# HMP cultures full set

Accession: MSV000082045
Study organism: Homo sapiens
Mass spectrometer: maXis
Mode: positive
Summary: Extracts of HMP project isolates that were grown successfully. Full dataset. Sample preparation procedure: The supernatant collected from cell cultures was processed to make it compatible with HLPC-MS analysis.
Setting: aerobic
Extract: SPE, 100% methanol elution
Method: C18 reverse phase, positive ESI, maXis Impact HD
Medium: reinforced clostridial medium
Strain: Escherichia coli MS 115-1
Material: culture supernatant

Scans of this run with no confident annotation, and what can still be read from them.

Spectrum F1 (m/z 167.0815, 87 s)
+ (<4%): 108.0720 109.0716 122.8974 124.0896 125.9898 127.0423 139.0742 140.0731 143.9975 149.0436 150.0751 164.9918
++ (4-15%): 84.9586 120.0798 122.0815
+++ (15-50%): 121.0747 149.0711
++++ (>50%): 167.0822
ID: Likely formula C8H10N2O2 ([M+H]+, ion C8H11N2O2+). A better scan would help confirm this. Confidence 0.87.
Fragment ions: 121.0747: C7H9N2+ loss of CH2O2; 149.0711: C8H9N2O+ loss of H2O; 167.0822: C8H11N2O2+ (precursor)

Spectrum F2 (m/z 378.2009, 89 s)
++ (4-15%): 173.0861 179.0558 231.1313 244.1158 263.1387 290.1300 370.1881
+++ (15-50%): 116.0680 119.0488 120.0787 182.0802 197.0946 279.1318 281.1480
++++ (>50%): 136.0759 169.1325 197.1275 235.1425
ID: Likely formula C19H27N3O5 ([M+H]+, ion C19H28N3O5+). A better scan would help confirm this. Confidence 0.78.
Chance of each structure for C19H27N3O5 [M+H]+: Val-Tyr-Pro, CC(C)C(N)C(=O)NC(Cc1ccc(O)cc1)C(=O)N1CCCC1C(=O)O: 16%; Tyr-Val-Pro, CC(C)C(NC(=O)C(N)Cc1ccc(O)cc1)C(=O)N1CCCC1C(=O)O: 12%; not listed: 72%
Fragment ions: 119.0488: C8H7O+; 136.0759: C8H10NO+; 169.1325: C9H17N2O+; 179.0558: C9H9NO3+•; 182.0802: C9H12NO3+; 197.0946: C14H13O+; 197.1275: C10H17N2O2+; 235.1425: C13H19N2O2+; 244.1158: C11H18NO5+; 263.1387: C14H19N2O3+; 279.1318: C14H19N2O4+ loss of C5H9NO; 281.1480: C14H21N2O4+ loss of C5H7NO; 290.1300: C18H16N3O+ loss of CH12O4

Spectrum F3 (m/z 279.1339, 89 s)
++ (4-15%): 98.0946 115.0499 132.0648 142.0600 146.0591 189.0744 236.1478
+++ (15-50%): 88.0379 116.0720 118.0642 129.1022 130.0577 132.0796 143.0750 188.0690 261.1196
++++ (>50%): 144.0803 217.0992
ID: Ion formula probably C14H19N2O4+. Confidence 0.57.
Fragment ions: 88.0379: C3H6NO2+; 115.0499: C4H7N2O2+; 118.0642: C8H8N+; 129.1022: C6H13N2O+; 132.0648: C5H10NO3+; 132.0796: C9H10N+; 144.0803: C10H10N+; 146.0591: C9H8NO+; 188.0690: C11H10NO2+ loss of C3H9NO2

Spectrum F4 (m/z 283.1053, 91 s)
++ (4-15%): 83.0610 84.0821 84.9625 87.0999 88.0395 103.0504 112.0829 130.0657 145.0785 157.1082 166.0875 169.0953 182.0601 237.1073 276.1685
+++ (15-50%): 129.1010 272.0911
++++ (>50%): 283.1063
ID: The ion is C14H16N2NaO3+. Another ion of the same compound would help confirm this.

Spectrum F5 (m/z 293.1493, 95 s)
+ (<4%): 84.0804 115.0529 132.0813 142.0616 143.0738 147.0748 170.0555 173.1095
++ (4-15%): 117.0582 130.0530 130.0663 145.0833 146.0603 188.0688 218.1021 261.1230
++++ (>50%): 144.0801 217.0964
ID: Precursor loses CH4O to 261.1230. Fragments with one fitting formula: 144.0801 C10H10N+.

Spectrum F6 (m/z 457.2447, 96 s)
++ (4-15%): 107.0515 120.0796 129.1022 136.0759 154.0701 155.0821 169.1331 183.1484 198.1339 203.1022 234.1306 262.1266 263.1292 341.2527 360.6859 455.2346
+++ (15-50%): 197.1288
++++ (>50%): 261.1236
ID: Tentatively Mabetailiamide, CC(C)C1NC(=O)C2CCCN2C(=O)C(Cc2ccc(O)cc2)NC(=O)C2CCCN2C1=O or a related isomer (C24H32N4O5, [M+H]+). Confidence 0.55.
Chance of each structure for C24H32N4O5 [M+H]+: Mabetailiamide, CC(C)C1NC(=O)C2CCCN2C(=O)C(Cc2ccc(O)cc2)NC(=O)C2CCCN2C1=O: 55%; not listed: 45%
Fragment ions: 129.1022: C6H13N2O+; 136.0759: C8H10NO+; 154.0701: C4H12NO5+; 155.0821: C7H11N2O2+; 169.1331: C9H17N2O+; 183.1484: C10H19N2O+; 197.1288: C10H17N2O2+; 203.1022: C8H15N2O4+; 261.1236: C14H17N2O3+

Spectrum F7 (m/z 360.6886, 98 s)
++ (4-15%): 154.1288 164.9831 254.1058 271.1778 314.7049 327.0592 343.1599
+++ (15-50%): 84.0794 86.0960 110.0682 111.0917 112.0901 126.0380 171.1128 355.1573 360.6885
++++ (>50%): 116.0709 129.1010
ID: Fragments with one fitting formula: 116.0709 C5H10NO2+, 111.0917 C6H11N2+, 86.0960 C5H12N+, 84.0794 C5H10N+.

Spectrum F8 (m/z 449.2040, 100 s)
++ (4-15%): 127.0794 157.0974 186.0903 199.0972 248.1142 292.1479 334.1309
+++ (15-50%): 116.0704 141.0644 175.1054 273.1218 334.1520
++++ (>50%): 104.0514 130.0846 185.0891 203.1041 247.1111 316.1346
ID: Likely CSCCC(NC(=O)C(NC(=O)C(N)C(C)O)C(C)O)C(=O)N1CCCC1C(=O)O or a close isomer (C18H32N4O7S, [M+H]+). Class: Carboxylic acids and derivatives. Confidence 0.73.
Chance of each structure for C18H32N4O7S [M+H]+: CSCCC(NC(=O)C(NC(=O)C(N)C(C)O)C(C)O)C(=O)N1CCCC1C(=O)O: 73%; not listed: 27%
Fragment ions: 104.0514: C4H10NS+; 116.0704: C5H10NO2+; 141.0644: C6H9N2O2+; 157.0974: C7H13N2O2+; 203.1041: C11H13N3O+•; 247.1111: C10H19N2O3S+; 334.1309: C14H24NO6S+; 334.1520: C17H22N2O5+•

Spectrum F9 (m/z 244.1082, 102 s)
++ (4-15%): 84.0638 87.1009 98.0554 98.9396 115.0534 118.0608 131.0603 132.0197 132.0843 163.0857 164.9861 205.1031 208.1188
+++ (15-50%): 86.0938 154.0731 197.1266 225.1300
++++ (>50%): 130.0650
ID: Likely formula C13H13N3O2 ([M+H]+, ion C13H14N3O2+). Confidence 0.81.
Fragment ions: 115.0534: C9H7+; 118.0608: C3H8N3O2+; 130.0650: C9H8N+; 131.0603: C8H7N2+; 154.0731: C7H10N2O2+•; 163.0857: C9H11N2O+ loss of C4H3NO

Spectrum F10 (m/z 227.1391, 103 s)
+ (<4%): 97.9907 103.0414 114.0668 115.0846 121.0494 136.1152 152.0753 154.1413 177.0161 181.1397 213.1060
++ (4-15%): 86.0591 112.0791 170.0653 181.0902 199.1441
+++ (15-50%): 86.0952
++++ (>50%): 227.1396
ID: Likely formula C11H18N2O3 ([M+H]+, ion C11H19N2O3+). Confidence 0.72.
Chance of each structure for C11H18N2O3 [M+H]+: cyclo(L-Leu-L-4-Hyp), CC(C)CC1NC(=O)C2CC(O)CN2C1=O: 5%; CCC(C)C1NC(=O)C2CC(O)CN2C1=O: 4%; CC(C)CC1N=C(O)C2CCC(O)N2C1=O: 3%; not listed: 88%
Fragment ions: 86.0591: C4H8NO+; 86.0952: C5H12N+; 103.0414: C7H5N+•; 199.1441: C10H19N2O2+ loss of CO; 227.1396: C11H19N2O3+ (precursor)

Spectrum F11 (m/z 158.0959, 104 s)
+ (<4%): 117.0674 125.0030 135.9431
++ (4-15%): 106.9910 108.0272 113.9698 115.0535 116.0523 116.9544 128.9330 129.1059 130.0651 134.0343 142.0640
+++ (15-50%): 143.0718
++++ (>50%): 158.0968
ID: The ion is C11H12N+. Possibly formed in the source.

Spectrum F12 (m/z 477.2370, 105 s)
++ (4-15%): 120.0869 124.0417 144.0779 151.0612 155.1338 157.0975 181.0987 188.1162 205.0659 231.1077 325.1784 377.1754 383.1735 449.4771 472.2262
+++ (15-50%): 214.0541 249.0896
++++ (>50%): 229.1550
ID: Likely formula C20H36N4O7S ([M+H]+, ion C20H37N4O7S+). Class: Polypeptides. A better scan would help confirm this. Confidence 0.86.
Chance of each structure for C20H36N4O7S [M+H]+: CCC(C)C(NC(=O)C1CCCN1C(=O)C(CCS(C)=O)NC(=O)C(N)C(C)O)C(=O)O (in silico): 7%; CC(C)CC(NC(=O)C1CCCN1C(=O)C(CCS(C)=O)NC(=O)C(N)C(C)O)C(=O)O (in silico): 3%; not listed: 90%
Fragment ions: 124.0417: C3H10NO2S+; 151.0612: C6H7N4O+; 157.0975: C7H13N2O2+; 181.0987: C6H17N2O2S+; 229.1550: C11H21N2O3+; 231.1077: C8H15N4O4+; 325.1784: C13H29N2O5S+; 383.1735: C17H27N4O4S+ loss of C3H10O3

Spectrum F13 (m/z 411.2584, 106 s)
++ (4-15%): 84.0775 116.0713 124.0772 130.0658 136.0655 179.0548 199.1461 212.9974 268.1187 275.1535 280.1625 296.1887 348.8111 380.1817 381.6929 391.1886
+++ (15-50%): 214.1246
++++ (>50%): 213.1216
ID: Likely formula C20H34N4O5 ([M+H]+, ion C20H35N4O5+). A better scan would help confirm this. Confidence 0.89.
Chance of each structure for C20H34N4O5 [M+H]+: CC(C)C(N)C(=O)NC(C(=O)N1CCCC1C(=O)N1CCCC1C(=O)O)C(C)C: 39%; CC(C)C(N)C(=O)N1CCCC1C(=O)OC(=O)C1CCCN1C(=O)C(N)C(C)C: 3%; not listed: 58%
Fragment ions: 116.0713: C5H10NO2+; 130.0658: C9H8N+; 179.0548: C7H7N4O2+; 199.1461: C15H19+; 213.1216: C10H17N2O3+; 268.1187: C13H18NO5+

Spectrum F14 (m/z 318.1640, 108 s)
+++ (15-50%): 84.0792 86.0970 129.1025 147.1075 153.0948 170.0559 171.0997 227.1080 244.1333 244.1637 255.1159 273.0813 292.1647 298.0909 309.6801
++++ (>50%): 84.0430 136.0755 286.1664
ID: Ion formula probably C13H24N3O6+. A better scan would help confirm this.

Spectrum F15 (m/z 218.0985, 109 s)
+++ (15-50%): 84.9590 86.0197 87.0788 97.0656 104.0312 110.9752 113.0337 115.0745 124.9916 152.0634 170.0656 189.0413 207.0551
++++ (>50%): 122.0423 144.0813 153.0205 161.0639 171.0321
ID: Fragments with one fitting formula: 144.0813 C10H10N+, 97.0656 C6H9O+.
